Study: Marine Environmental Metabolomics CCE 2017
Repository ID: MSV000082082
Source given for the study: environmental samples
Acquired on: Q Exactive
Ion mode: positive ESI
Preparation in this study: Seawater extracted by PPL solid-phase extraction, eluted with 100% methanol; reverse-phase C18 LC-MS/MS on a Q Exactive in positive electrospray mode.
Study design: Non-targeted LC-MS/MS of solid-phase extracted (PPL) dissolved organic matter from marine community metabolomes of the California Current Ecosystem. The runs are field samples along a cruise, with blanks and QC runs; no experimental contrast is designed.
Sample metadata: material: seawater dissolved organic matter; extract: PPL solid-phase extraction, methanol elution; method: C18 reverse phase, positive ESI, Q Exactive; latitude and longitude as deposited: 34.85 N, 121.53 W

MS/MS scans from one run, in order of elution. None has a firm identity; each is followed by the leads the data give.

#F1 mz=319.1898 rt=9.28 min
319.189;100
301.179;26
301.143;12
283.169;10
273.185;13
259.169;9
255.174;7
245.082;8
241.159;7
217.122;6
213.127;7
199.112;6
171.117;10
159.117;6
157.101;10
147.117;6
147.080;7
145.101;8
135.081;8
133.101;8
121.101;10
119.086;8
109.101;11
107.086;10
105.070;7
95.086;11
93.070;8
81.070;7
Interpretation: Fragments with one fitting formula: 171.117 C13H15+, 147.117 C11H15+, 135.081 C9H11O+, 119.086 C9H11+, 109.101 C8H13+, 107.086 C8H11+, 105.070 C8H9+, 95.086 C7H11+, 93.070 C7H9+, 81.070 C6H9+.

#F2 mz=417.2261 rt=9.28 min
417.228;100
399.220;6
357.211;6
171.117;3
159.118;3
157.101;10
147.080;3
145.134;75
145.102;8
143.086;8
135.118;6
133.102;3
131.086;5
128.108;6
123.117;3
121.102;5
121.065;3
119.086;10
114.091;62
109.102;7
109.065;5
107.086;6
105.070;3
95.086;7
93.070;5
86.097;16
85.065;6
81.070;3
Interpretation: Fragments with one fitting formula: 145.134 C7H17N2O+, 135.118 C10H15+, 131.086 C10H11+, 119.086 C9H11+, 114.091 C6H12NO+, 109.102 C8H13+, 109.065 C7H9O+, 107.086 C8H11+, 95.086 C7H11+, 93.070 C7H9+, 86.097 C5H12N+, 85.065 C5H9O+. Possible markers: 86.097 (leucine or isoleucine immonium).

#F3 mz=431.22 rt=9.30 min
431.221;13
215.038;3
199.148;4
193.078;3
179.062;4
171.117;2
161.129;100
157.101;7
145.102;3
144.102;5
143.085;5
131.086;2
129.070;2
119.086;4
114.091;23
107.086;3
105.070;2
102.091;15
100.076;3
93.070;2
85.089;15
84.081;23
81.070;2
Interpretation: Fragments with one fitting formula: 161.129 C7H17N2O2+, 143.085 C11H11+, 114.091 C6H12NO+, 102.091 C5H12NO+, 84.081 C5H10N+. Possible markers: 84.081 (lysine or pipecolate immonium).

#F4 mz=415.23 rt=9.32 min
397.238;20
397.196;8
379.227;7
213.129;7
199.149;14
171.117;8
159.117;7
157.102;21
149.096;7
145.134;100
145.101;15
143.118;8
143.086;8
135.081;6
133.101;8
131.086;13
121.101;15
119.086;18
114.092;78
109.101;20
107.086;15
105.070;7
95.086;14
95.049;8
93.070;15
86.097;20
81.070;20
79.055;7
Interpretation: Fragments with one fitting formula: 171.117 C13H15+, 149.096 C10H13O+, 145.134 C7H17N2O+, 143.118 C7H15N2O+, 143.086 C11H11+, 135.081 C9H11O+, 131.086 C10H11+, 119.086 C9H11+, 114.092 C6H12NO+, 109.101 C8H13+, 107.086 C8H11+, 105.070 C8H9+, 95.086 C7H11+, 95.049 C6H7O+, 93.070 C7H9+, 86.097 C5H12N+, 81.070 C6H9+, 79.055 C6H7+. Possible markers: 86.097 (leucine or isoleucine immonium).

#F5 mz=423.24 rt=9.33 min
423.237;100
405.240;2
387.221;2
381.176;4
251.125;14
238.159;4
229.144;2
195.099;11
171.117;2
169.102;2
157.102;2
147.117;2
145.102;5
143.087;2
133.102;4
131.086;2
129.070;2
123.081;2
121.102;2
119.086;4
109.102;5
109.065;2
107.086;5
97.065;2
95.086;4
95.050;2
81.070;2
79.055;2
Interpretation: Fragments with one fitting formula: 171.117 C13H15+, 169.102 C13H13+, 147.117 C11H15+, 131.086 C10H11+, 129.070 C10H9+, 123.081 C8H11O+, 109.102 C8H13+, 109.065 C7H9O+, 107.086 C8H11+, 97.065 C6H9O+, 95.086 C7H11+, 95.050 C6H7O+, 81.070 C6H9+, 79.055 C6H7+.

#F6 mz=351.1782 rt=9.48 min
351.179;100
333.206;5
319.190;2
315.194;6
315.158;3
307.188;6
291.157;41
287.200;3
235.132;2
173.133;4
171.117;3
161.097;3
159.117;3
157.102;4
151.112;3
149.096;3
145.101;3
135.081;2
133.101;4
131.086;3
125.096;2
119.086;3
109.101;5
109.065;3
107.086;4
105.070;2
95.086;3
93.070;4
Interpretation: Fragments with one fitting formula: 173.133 C13H17+, 171.117 C13H15+, 151.112 C10H15O+, 149.096 C10H13O+, 131.086 C10H11+, 119.086 C9H11+, 109.101 C8H13+, 109.065 C7H9O+, 107.086 C8H11+, 95.086 C7H11+, 93.070 C7H9+.

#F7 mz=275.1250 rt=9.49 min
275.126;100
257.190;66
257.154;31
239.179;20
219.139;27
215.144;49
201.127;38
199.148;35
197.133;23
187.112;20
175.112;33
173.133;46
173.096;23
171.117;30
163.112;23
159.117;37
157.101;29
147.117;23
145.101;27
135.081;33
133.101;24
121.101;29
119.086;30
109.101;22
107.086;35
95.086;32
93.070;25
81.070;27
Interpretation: Fragments with one fitting formula: 173.133 C13H17+, 163.112 C11H15O+, 147.117 C11H15+, 135.081 C9H11O+, 119.086 C9H11+, 109.101 C8H13+, 107.086 C8H11+, 95.086 C7H11+, 93.070 C7H9+, 81.070 C6H9+.

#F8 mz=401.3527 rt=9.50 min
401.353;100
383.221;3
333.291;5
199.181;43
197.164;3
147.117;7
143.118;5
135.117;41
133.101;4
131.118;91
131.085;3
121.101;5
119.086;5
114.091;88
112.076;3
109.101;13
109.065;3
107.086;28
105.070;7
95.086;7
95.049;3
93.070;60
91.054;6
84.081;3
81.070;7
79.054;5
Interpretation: Fragments with one fitting formula: 147.117 C11H15+, 143.118 C7H15N2O+, 135.117 C10H15+, 131.118 C6H15N2O+, 119.086 C9H11+, 114.091 C6H12NO+, 109.101 C8H13+, 107.086 C8H11+, 105.070 C8H9+, 95.086 C7H11+, 93.070 C7H9+, 91.054 C7H7+, 81.070 C6H9+, 79.054 C6H7+.

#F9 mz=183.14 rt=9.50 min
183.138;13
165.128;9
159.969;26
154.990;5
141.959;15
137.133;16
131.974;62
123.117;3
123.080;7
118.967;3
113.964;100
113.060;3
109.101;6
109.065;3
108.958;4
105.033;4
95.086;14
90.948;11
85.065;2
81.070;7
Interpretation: Fragments with one fitting formula: 165.128 C11H17O+, 137.133 C10H17+, 109.101 C8H13+, 95.086 C7H11+, 81.070 C6H9+.

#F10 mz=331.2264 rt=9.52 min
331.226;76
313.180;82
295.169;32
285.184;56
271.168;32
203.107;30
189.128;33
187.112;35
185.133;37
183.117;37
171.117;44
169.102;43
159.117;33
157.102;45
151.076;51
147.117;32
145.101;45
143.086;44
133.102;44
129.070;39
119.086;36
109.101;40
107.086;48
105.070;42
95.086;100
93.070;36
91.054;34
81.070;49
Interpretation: Fragments with one fitting formula: 171.117 C13H15+, 151.076 C9H11O2+, 147.117 C11H15+, 143.086 C11H11+, 129.070 C10H9+, 119.086 C9H11+, 109.101 C8H13+, 107.086 C8H11+, 105.070 C8H9+, 95.086 C7H11+, 93.070 C7H9+, 91.054 C7H7+, 81.070 C6H9+. Possible markers: 91.054 (benzyl or tropylium).

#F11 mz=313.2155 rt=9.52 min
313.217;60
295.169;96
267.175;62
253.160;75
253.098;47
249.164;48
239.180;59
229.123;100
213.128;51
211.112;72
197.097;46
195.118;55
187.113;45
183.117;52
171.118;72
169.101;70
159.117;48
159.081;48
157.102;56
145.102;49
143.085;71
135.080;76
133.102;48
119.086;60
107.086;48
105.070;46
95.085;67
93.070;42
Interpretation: Fragments with one fitting formula: 169.101 C13H13+, 143.085 C11H11+, 135.080 C9H11O+, 119.086 C9H11+, 107.086 C8H11+, 105.070 C8H9+, 95.085 C7H11+, 93.070 C7H9+.

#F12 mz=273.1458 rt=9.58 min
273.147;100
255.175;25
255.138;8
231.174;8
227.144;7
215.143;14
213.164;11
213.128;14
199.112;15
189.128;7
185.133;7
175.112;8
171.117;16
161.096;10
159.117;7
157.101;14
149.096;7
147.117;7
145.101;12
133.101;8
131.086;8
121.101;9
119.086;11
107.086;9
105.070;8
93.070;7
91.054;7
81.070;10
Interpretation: Fragments with one fitting formula: 149.096 C10H13O+, 147.117 C11H15+, 131.086 C10H11+, 119.086 C9H11+, 107.086 C8H11+, 105.070 C8H9+, 93.070 C7H9+, 91.054 C7H7+, 81.070 C6H9+. Possible markers: 91.054 (benzyl or tropylium).

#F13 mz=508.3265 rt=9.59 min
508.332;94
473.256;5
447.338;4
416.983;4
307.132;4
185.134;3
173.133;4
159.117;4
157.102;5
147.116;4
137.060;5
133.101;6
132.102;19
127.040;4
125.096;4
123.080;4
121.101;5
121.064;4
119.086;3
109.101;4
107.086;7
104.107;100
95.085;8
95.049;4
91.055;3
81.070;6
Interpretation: Fragments with one fitting formula: 132.102 C6H14NO2+, 107.086 C8H11+, 104.107 C5H14NO+, 95.085 C7H11+, 81.070 C6H9+. Possible markers: 104.107 (choline).

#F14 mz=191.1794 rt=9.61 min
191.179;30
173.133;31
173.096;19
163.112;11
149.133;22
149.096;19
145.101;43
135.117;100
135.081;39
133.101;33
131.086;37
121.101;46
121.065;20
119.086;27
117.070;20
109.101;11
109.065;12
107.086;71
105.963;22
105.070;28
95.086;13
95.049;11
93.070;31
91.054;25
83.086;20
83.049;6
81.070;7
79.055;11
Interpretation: Fragments with one fitting formula: 149.133 C11H17+, 135.117 C10H15+, 119.086 C9H11+, 109.101 C8H13+, 107.086 C8H11+, 105.070 C8H9+, 95.086 C7H11+, 93.070 C7H9+, 91.054 C7H7+, 83.086 C6H11+, 81.070 C6H9+, 79.055 C6H7+. Possible markers: 91.054 (benzyl or tropylium).

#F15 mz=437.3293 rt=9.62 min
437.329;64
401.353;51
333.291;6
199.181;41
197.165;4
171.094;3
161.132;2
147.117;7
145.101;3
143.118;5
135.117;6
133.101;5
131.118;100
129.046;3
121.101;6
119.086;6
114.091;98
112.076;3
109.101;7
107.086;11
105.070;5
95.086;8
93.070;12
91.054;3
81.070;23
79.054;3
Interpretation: Fragments with one fitting formula: 147.117 C11H15+, 143.118 C7H15N2O+, 135.117 C10H15+, 131.118 C6H15N2O+, 119.086 C9H11+, 114.091 C6H12NO+, 109.101 C8H13+, 107.086 C8H11+, 95.086 C7H11+, 93.070 C7H9+, 81.070 C6H9+.
